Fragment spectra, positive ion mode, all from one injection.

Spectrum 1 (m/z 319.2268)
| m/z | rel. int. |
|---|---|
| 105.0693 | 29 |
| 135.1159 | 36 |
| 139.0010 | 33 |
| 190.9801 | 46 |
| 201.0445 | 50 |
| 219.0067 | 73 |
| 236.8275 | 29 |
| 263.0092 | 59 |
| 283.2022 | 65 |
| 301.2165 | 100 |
Composition C20H31O3+; not identified further. Some main peaks are unassigned, so the spectrum may be mixed. Retention 24.3 min.

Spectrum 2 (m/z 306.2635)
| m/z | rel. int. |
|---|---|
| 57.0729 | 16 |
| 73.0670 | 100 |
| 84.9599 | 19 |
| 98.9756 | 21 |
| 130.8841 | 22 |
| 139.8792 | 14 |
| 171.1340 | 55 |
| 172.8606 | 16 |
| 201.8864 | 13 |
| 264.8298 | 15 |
Best ion formula, uncertain: C16H36NO4+. This scan alone may not settle the call. Some main peaks are unassigned, so the spectrum may be mixed. Retention 24.5 min.

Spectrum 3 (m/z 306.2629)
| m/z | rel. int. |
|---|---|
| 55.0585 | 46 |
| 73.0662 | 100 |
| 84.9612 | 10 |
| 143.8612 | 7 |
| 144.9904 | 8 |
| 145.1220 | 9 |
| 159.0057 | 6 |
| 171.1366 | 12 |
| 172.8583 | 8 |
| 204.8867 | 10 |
Best ion formula, uncertain: C16H36NO4+. This scan alone may not settle the call. Retention 24.6 min.

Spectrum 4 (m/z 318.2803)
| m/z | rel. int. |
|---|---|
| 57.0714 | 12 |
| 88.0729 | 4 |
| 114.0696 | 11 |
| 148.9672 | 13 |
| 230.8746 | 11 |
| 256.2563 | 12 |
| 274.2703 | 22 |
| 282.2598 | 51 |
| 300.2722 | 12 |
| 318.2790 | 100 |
Losses from the precursor: 2 H2O to 282.2598. No confident formula. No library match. Retention 24.8 min.

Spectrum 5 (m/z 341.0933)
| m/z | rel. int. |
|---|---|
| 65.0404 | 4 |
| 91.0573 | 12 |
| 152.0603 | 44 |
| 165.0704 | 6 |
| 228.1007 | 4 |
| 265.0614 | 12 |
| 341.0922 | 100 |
Ion C19H18O4P+, likely [M+H]+ of C19H17O4P; structure open. Retention 25.0 min.

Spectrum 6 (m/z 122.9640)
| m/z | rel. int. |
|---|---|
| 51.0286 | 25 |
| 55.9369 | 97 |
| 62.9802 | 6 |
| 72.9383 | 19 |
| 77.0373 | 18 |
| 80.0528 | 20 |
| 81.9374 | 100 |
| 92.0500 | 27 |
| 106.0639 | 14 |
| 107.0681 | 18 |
Likely inorganic or metal-containing ion. Retention 25.0 min.

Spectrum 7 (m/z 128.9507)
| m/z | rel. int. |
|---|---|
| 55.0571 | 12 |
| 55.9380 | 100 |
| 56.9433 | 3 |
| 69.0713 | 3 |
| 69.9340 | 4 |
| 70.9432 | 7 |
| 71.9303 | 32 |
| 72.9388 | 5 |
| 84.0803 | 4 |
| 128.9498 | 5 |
Likely inorganic or metal-containing ion. Retention 25.0 min.

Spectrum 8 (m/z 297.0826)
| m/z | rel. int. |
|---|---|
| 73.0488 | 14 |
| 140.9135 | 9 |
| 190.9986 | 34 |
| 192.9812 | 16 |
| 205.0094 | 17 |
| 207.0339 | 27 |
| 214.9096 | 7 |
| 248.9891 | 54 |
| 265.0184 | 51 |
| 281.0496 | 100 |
Likely siloxane background ion. Retention 25.0 min.

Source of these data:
Source given for the study: vinegar
Mass spectrometer: Agilent 5977B,  TripleTOF5600
Material: commercial vinegar
Data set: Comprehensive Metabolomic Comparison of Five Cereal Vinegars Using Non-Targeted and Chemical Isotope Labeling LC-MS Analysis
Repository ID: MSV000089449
